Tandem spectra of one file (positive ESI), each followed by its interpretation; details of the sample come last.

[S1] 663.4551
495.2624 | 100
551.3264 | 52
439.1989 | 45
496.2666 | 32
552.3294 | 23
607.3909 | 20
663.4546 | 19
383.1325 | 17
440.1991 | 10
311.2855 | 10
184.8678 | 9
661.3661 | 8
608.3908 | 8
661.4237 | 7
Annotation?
Composition C42H64O4P+; not identified further. A better scan would help confirm this. It comes off at 7.1 min.

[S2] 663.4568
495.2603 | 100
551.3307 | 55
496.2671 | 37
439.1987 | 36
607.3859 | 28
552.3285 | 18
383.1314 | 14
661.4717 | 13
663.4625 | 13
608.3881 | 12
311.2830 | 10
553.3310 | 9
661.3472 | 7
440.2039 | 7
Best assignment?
Composition C42H64O4P+; not identified further. A better scan would help confirm this. Much of the strong signal is not assigned to this ion. It comes off at 7.2 min.

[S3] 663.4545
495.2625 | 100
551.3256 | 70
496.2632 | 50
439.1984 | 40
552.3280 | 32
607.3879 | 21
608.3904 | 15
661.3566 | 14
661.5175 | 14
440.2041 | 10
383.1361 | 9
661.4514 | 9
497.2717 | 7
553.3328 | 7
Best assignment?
Composition C42H64O4P+; not identified further. A better scan would help confirm this. It comes off at 7.2 min.

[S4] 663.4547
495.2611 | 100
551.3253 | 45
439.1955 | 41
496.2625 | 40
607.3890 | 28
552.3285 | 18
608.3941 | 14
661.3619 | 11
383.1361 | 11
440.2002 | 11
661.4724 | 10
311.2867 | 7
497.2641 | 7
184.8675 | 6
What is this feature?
Composition C42H64O4P+; not identified further. A better scan would help confirm this. It comes off at 7.2 min.

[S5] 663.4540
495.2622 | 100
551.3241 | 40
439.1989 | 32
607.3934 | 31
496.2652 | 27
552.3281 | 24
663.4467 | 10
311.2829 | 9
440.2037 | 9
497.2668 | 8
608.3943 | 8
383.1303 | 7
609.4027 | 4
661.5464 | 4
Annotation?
Composition C42H64O4P+; not identified further. A better scan would help confirm this. It comes off at 7.3 min.

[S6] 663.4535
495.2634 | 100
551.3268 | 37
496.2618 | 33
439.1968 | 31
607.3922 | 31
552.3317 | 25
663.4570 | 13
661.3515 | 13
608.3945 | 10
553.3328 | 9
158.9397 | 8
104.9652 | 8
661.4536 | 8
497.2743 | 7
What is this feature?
Composition C42H64O4P+; not identified further. A better scan would help confirm this. It comes off at 7.3 min.

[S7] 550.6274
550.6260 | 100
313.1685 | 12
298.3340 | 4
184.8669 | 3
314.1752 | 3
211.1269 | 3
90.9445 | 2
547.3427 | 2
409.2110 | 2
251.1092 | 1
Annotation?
Reads as inorganic or metal-containing ion. A better scan would help confirm this. It comes off at 7.4 min.

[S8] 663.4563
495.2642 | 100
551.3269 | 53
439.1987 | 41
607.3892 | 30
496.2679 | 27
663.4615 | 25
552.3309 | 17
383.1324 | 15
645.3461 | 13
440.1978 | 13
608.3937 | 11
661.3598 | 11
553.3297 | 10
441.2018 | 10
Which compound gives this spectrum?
C42H63O4P, seen as [M+H]+; assigned to Tris(2,4-di-tert-butylphenyl)phosphate, CC(C)(C)c1ccc(OP(=O)(Oc2ccc(C(C)(C)C)cc2C(C)(C)C)Oc2ccc(C(C)(C)C)cc2C(C)(C)C)c(C(C)(C)C)c1. Class: Organic phosphoric acids and derivatives. A better scan would help confirm this. It comes off at 7.4 min.
Structure candidates for C42H63O4P [M+H]+, most likely first: Tris(2,4-di-tert-butylphenyl)phosphate, CC(C)(C)c1ccc(OP(=O)(Oc2ccc(C(C)(C)C)cc2C(C)(C)C)Oc2ccc(C(C)(C)C)cc2C(C)(C)C)c(C(C)(C)C)c1, p=93%; something else, p=7%
Assigned peaks: 495.2642 C30H40O4P+; 551.3269 C34H48O4P+; 607.3892 C38H56O4P+; 663.4615 precursor

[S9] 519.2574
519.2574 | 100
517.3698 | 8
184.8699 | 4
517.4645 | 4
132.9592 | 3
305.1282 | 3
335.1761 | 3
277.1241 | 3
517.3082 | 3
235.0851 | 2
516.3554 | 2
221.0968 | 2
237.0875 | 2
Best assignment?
Ion formula probably C27H34F3N4O3+. A better scan would help confirm this. It comes off at 7.4 min.

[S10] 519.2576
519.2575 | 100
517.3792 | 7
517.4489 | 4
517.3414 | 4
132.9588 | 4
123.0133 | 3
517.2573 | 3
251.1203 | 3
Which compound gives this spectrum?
Ion formula probably C27H34F3N4O3+. A better scan would help confirm this. It comes off at 7.5 min.

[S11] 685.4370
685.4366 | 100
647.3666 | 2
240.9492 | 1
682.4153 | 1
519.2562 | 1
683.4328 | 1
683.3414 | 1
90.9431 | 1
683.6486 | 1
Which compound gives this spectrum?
Composition C42H63NaO4P+; not identified further. This ion alone may not settle the call. It comes off at 7.9 min.

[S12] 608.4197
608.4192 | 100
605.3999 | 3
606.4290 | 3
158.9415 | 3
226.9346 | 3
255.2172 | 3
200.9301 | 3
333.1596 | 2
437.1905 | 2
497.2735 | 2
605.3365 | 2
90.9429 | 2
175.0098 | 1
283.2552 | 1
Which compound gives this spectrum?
Ion formula probably C31H64NO6P2+. A better scan would help confirm this. It comes off at 7.9 min.

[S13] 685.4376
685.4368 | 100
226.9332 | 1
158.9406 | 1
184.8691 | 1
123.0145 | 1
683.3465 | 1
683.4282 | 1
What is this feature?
Composition C42H63NaO4P+; not identified further. This ion alone may not settle the call. It comes off at 7.9 min.

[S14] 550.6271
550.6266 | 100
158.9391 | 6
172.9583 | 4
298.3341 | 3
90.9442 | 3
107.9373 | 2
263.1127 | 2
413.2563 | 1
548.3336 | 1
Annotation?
Reads as inorganic or metal-containing ion. A better scan would help confirm this. It comes off at 8.0 min.

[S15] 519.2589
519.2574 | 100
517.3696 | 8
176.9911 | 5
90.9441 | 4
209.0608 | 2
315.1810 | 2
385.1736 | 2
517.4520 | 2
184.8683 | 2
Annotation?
Ion formula probably C27H34F3N4O3+. It comes off at 8.0 min.

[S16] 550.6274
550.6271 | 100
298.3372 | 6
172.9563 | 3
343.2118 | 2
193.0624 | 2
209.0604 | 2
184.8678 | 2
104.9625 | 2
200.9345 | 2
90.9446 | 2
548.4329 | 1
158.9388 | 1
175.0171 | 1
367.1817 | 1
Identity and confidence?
Reads as inorganic or metal-containing ion. A better scan would help confirm this. It comes off at 8.1 min.

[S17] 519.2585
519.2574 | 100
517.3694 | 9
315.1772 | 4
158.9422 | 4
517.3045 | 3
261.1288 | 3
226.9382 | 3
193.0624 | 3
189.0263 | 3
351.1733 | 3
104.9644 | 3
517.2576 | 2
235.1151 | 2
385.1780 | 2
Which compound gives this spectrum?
Ion formula probably C27H34F3N4O3+. A better scan would help confirm this. It comes off at 8.1 min.

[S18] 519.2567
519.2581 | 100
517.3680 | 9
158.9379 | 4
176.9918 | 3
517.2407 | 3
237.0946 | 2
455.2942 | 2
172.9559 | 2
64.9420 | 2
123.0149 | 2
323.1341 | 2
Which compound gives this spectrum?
Ion formula probably C27H34F3N4O3+. A better scan would help confirm this. It comes off at 8.1 min.

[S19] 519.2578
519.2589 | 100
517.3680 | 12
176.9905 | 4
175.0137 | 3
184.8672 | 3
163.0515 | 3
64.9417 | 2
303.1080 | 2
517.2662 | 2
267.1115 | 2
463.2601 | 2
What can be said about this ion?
Ion formula probably C27H34F3N4O3+. A better scan would help confirm this. It comes off at 8.1 min.

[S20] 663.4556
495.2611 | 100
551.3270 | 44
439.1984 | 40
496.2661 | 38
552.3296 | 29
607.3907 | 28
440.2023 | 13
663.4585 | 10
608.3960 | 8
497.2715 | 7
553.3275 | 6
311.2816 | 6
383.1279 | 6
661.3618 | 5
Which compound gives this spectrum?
Composition C42H64O4P+; not identified further. A better scan would help confirm this. It comes off at 8.4 min.

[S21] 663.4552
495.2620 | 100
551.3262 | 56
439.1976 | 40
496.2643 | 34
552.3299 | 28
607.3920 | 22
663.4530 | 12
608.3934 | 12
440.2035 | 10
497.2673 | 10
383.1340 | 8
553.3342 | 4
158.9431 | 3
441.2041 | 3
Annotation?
Composition C42H64O4P+; not identified further. A better scan would help confirm this. It comes off at 8.4 min.

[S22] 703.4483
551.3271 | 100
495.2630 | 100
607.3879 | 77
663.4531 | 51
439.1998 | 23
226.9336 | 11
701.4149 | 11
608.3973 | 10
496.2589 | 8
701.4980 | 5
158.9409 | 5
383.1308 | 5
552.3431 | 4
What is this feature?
Ion formula probably C42H65NaO5P+. It comes off at 8.4 min.
Assigned peaks: 439.1998 C24H33NaO4P+; 495.2630 C28H41NaO4P+; 607.3879 C36H57NaO4P+

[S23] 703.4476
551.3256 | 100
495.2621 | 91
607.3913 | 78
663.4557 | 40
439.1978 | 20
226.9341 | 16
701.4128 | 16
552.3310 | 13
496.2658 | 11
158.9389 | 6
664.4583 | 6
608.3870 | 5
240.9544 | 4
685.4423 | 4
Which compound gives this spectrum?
Ion formula probably C42H65NaO5P+. It comes off at 8.5 min.
Assigned peaks: 495.2621 C28H41NaO4P+; 551.3256 C32H49NaO4P+; 607.3913 C38H56O4P+; 663.4557 C42H64O4P+

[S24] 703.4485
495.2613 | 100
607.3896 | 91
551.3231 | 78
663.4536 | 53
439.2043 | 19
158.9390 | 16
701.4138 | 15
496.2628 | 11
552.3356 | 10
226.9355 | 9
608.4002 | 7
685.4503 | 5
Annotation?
Ion formula probably C42H65NaO5P+. It comes off at 8.5 min.

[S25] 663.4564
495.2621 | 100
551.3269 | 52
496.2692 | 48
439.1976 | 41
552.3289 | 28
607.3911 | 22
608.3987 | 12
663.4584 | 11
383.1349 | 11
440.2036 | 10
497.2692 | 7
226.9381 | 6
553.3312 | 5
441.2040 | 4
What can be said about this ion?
Composition C42H64O4P+; not identified further. A better scan would help confirm this. It comes off at 8.5 min.

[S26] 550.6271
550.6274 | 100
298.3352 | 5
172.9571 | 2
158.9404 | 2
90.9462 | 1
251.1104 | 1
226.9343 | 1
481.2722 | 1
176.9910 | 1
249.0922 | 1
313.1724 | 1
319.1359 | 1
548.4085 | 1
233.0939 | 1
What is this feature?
Reads as inorganic or metal-containing ion. A better scan would help confirm this. It comes off at 8.7 min.

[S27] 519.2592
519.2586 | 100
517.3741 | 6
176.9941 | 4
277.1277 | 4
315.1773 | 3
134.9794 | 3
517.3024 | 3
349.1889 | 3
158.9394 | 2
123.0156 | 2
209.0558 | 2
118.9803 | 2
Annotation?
Ion formula probably C27H34F3N4O3+. A better scan would help confirm this. It comes off at 8.7 min.

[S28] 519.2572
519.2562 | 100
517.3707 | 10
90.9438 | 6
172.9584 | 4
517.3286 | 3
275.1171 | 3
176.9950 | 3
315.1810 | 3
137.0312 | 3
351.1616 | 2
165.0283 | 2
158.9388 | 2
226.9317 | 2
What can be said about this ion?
Composition C27H34F3N4O3+; not identified further. A better scan would help confirm this. It comes off at 8.7 min.

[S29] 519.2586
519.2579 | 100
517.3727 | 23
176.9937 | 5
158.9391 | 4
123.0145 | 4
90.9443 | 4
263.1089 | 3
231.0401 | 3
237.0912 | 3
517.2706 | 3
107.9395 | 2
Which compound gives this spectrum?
Composition C27H34F3N4O3+; not identified further. A better scan would help confirm this. It comes off at 8.7 min.

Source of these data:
Organism: Staphylococcus sp.
Mass spectrometer: impact HD
Preparation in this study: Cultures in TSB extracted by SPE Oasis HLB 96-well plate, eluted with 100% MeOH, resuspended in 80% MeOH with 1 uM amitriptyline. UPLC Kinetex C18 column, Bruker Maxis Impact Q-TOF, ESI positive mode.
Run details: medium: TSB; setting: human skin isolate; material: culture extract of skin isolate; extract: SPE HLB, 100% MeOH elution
Study: Human Skin Microbiome Isolates
Accession: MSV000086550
